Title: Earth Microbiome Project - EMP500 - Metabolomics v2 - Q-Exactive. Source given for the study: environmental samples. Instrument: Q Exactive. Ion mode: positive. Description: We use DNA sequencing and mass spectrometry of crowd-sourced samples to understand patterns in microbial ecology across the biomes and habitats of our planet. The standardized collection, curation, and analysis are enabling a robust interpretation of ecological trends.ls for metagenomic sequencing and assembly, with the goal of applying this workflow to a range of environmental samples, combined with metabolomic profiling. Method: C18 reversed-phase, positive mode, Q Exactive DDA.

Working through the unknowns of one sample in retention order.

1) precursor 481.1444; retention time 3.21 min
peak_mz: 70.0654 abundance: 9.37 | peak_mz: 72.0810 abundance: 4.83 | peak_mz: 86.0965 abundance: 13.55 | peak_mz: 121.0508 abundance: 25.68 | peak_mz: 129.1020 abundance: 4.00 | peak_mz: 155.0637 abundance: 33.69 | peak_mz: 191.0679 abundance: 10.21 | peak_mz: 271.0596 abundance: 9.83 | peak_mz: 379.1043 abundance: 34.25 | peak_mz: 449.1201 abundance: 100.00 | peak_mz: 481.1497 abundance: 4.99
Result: Low-mass fragments fit 121.0508 C5H5N4+, 86.0965 C5H12N+, 70.0654 C4H8N+. No confident formula. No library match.

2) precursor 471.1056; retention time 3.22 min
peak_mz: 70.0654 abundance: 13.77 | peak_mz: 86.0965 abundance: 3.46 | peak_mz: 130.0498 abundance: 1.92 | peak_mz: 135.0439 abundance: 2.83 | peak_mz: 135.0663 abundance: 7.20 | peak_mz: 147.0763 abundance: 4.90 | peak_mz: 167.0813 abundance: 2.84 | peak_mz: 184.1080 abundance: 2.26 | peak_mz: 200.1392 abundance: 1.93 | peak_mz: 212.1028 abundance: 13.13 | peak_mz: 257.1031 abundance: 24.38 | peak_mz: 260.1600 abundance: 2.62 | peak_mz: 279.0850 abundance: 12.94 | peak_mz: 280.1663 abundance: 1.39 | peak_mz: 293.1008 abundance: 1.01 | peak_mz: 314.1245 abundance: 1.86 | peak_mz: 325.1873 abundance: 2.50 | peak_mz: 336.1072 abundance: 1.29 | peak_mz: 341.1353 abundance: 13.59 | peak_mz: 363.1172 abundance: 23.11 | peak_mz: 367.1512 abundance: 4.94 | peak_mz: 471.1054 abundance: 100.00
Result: Low-mass fragments fit 167.0813 C8H11N2O2+, 147.0763 C5H11N2O3+, 135.0663 C6H7N4+, 130.0498 C5H8NO3+, 86.0965 C5H12N+, 70.0654 C4H8N+. No confident formula. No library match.

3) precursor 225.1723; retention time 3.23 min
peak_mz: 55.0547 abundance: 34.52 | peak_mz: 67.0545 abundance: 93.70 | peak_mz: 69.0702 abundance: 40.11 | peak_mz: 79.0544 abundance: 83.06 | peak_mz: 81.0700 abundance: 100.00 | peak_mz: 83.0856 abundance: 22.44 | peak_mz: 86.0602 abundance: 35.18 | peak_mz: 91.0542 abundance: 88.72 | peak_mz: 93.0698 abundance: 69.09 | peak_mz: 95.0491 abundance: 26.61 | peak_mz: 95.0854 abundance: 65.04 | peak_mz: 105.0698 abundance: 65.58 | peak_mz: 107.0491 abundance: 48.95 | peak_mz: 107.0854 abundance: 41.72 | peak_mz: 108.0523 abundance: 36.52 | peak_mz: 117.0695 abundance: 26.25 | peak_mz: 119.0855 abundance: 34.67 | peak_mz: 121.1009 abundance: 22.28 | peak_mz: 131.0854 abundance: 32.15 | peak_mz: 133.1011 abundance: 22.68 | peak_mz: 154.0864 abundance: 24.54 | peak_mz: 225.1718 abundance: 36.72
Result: Low-mass fragments fit 154.0864 C8H12NO2+, 86.0602 C4H8NO+. No confident formula. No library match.

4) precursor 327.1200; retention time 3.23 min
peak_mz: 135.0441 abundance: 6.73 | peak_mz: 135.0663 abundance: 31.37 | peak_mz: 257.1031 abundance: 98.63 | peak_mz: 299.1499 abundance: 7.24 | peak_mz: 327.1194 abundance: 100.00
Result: The ion is C17H20NaO5+. This ion alone may not settle the call.

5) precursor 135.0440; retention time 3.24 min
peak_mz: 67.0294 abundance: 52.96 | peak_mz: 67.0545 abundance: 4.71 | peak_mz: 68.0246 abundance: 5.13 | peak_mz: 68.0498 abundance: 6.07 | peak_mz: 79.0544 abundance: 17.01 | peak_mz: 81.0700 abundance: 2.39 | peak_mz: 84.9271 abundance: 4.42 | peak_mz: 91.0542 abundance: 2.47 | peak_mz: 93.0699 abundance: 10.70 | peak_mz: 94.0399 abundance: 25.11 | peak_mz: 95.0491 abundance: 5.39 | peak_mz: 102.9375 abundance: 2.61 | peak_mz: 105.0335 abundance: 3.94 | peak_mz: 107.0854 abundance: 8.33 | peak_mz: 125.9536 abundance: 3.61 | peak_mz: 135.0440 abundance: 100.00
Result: The ion is C8H7O2+.

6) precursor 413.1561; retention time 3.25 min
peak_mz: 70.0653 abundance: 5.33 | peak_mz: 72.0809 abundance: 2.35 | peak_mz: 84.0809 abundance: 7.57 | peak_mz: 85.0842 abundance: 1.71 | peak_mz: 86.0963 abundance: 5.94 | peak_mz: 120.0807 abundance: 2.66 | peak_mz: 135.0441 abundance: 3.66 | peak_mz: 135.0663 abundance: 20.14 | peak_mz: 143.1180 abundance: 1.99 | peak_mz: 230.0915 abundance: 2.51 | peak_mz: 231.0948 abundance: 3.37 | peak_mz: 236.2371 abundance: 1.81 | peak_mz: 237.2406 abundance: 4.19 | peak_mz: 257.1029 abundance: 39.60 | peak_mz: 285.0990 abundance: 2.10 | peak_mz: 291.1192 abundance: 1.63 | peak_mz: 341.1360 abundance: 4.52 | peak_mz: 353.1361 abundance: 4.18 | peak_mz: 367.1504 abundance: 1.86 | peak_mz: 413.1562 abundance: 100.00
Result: Low-mass fragments fit 143.1180 C7H15N2O+, 135.0663 C6H7N4+, 120.0807 C8H10N+, 86.0963 C5H12N+, 84.0809 C5H10N+, 72.0809 C4H10N+, 70.0653 C4H8N+. Candidate ion formulas, none certain: C19H21N6O5+ (85% of fragment height). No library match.

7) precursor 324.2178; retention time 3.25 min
peak_mz: 67.0545 abundance: 21.95 assignment: C5H7+ | peak_mz: 79.0543 abundance: 16.58 assignment: C6H7+ | peak_mz: 81.0700 abundance: 30.54 assignment: C6H9+ | peak_mz: 91.0541 abundance: 13.48 assignment: C7H7+ | peak_mz: 93.0698 abundance: 17.68 assignment: C7H9+ | peak_mz: 95.0854 abundance: 28.76 assignment: C7H11+ | peak_mz: 96.0555 abundance: 15.31 | peak_mz: 105.0698 abundance: 14.97 assignment: C8H9+ | peak_mz: 107.0853 abundance: 10.05 assignment: C8H11+ | peak_mz: 117.0696 abundance: 10.20 assignment: C9H9+ | peak_mz: 119.0854 abundance: 11.02 assignment: C9H11+ | peak_mz: 121.1011 abundance: 10.64 assignment: C9H13+ | peak_mz: 131.0853 abundance: 14.98 assignment: C10H11+ | peak_mz: 135.0439 abundance: 46.22 assignment: C8H7O2+ | peak_mz: 214.0727 abundance: 32.20 | peak_mz: 221.0629 abundance: 14.48 | peak_mz: 249.0810 abundance: 25.81 | peak_mz: 280.2270 abundance: 10.68 assignment: C17H30NO2+ (loss of CO2) | peak_mz: 288.1951 abundance: 14.04 assignment: C18H26NO2+ (loss of 2 H2O) | peak_mz: 306.2060 abundance: 48.61 assignment: C18H28NO3+ (loss of H2O) | peak_mz: 306.2422 abundance: 17.46 | peak_mz: 324.2161 abundance: 100.00 assignment: C18H30NO4+ (precursor)
Result: Best ion formula, uncertain: C18H30NO4+.

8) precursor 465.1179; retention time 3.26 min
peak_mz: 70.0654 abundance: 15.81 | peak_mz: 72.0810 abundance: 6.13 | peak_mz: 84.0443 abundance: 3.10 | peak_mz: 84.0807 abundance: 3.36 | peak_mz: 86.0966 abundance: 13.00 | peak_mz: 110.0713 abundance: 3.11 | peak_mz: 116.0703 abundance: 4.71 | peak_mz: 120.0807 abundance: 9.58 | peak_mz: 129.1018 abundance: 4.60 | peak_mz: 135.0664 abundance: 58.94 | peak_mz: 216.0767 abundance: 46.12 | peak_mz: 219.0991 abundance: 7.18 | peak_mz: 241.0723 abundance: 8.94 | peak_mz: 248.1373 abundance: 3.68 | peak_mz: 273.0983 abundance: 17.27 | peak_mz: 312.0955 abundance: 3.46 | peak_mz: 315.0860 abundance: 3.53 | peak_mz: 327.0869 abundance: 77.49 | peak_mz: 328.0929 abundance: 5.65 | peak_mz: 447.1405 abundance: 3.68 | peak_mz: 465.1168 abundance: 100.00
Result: Low-mass fragments fit 135.0664 C6H7N4+, 129.1018 C6H13N2O+, 120.0807 C8H10N+, 116.0703 C5H10NO2+, 86.0966 C5H12N+, 72.0810 C4H10N+, 70.0654 C4H8N+. No confident formula. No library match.
